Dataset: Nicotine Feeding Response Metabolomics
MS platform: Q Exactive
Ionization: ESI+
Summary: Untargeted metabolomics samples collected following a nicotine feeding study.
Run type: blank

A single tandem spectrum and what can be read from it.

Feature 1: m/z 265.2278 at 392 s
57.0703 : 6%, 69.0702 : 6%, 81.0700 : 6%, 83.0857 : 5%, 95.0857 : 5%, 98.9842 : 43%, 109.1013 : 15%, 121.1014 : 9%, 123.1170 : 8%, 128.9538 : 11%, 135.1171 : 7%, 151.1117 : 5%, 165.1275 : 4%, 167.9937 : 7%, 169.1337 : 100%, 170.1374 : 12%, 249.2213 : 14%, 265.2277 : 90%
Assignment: Ion formula probably C16H29N2O+. The call may need more than this one scan.
Candidates for C16H28N2O [M+H]+, with the chance of each: 0.06 CCCCCCCCCCC(=O)CCn1ccnc1 (in silico); 0.06 1-imidazol-1-yltridecan-1-one, CCCCCCCCCCCCC(=O)n1ccnc1; 0.88 other
Peaks: 57.0703: C4H9+; 69.0702: C5H9+; 81.0700: C6H9+; 83.0857: C6H11+; 95.0857: C7H11+; 109.1013: C8H13+; 121.1014: C9H13+; 123.1170: C9H15+; 135.1171: C10H15+; 151.1117: C10H15O+; 165.1275: C11H17O+; 169.1337: C9H17N2O+; 265.2277: precursor
